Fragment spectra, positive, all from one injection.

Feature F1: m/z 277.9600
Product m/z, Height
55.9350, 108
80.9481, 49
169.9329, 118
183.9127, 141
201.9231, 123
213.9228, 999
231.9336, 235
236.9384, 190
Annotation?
Reads as inorganic or metal-containing ion. Estimated probability 0.80. It comes off at 8.4 min.

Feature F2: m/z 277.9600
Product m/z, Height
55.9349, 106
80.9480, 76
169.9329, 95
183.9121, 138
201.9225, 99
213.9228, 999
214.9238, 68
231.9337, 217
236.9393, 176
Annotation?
Reads as inorganic or metal-containing ion. Estimated probability 0.80. It comes off at 14.0 min.

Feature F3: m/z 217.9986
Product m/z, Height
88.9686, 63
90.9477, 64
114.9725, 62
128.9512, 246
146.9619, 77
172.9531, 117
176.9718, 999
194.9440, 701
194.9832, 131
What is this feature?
Reads as inorganic or metal-containing ion. Estimated probability 0.80. It comes off at 3.6 min.

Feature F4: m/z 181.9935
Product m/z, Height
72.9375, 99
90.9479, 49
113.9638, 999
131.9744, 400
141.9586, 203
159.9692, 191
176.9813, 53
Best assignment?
Reads as inorganic or metal-containing ion. Estimated probability 0.80. It comes off at 4.4 min.

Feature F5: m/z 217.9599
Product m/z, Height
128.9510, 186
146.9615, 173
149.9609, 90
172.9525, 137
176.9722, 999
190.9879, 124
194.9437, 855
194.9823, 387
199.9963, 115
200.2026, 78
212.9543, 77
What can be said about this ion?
Reads as inorganic or metal-containing ion. Estimated probability 0.80. It comes off at 3.0 min.

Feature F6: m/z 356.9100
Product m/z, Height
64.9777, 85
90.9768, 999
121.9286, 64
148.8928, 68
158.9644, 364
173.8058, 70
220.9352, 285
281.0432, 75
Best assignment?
Reads as inorganic or metal-containing ion. Estimated probability 0.80. It comes off at 9.8 min.

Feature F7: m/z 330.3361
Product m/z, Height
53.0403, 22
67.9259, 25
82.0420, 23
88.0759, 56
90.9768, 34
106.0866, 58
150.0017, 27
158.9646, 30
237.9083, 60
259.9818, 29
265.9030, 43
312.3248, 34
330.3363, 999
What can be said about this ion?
Tentative composition C20H44NO2+. It comes off at 10.6 min.

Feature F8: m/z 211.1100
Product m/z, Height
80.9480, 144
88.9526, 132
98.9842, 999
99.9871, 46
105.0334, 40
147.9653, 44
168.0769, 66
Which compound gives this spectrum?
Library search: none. Formula candidates: C8H20O4P+ (score 0.15, explains 47%). It comes off at 11.0 min.

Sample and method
Acquired on: Q-Exactive plus
Run type: blank
Study: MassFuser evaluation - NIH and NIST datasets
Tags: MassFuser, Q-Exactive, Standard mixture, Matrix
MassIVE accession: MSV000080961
